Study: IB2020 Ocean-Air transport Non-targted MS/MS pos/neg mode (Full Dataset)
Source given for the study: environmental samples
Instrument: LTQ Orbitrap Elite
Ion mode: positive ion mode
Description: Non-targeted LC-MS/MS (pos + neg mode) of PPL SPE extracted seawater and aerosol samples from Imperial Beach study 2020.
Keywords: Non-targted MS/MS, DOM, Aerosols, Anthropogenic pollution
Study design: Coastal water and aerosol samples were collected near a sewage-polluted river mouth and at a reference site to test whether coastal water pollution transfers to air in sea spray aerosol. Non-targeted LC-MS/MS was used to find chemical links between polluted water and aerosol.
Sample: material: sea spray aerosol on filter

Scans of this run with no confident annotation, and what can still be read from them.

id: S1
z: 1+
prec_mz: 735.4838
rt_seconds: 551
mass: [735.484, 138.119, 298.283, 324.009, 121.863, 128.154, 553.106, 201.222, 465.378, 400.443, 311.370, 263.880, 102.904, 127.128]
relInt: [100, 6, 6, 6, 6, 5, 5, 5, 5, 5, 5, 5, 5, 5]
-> Tentative composition C36H72NaO13+. Another ion of the same compound would help confirm this.

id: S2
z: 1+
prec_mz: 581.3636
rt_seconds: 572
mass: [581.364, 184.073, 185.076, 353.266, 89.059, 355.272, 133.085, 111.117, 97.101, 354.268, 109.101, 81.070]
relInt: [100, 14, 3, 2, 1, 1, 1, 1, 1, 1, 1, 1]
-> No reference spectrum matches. Formula: undetermined. Fragments with one fitting formula: 133.085 C6H13O3+, 111.117 C8H15+, 97.101 C7H13+, 89.059 C4H9O2+.

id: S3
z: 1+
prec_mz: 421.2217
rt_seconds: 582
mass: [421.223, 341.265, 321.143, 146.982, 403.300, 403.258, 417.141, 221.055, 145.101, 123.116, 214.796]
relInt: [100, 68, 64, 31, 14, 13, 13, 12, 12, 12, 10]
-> Composition C18H38NaO7S+; not identified further. This scan alone may not settle the call.

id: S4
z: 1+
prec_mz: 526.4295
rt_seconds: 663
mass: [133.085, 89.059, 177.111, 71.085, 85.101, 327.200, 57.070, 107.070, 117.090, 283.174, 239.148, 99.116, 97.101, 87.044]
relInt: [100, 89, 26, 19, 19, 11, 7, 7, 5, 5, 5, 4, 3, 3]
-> [M+NH4]+ of C27H56O8; a weak lead is CCCCCCCCCCCCCOCCOCCOCCOCCOCCOCCOCCO or something close to it. Likely class: Organooxygen compounds.
Chance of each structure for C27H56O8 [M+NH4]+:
CCCCCCCCCCCCCOCCOCCOCCOCCOCCOCCOCCO, p=0.67
CC(C)CCCCCCCCCCOCCOCCOCCOCCOCCOCCOCCO, p=0.04
none of these, p=0.29
Peak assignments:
327.200 C14H31O8+
283.174 C12H27O7+
239.148 C10H23O6+
117.090 C6H13O2+
107.070 C4H11O3+
85.101 C6H13+
71.085 C5H11+
57.070 C4H9+

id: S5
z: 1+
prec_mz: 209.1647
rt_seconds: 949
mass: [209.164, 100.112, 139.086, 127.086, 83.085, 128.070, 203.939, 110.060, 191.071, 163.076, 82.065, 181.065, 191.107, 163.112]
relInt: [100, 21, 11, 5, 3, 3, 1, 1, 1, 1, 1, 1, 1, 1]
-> Likely formula C12H20N2O ([M+H]+, ion C12H21N2O+).
Peak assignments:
209.164 C12H21N2O+ precursor
139.086 C7H11N2O+ (C5H10 lost)
127.086 C6H11N2O+ (C6H10 lost)
110.060 C6H8NO+ (C6H13N lost)
100.112 C6H14N+
83.085 C6H11+
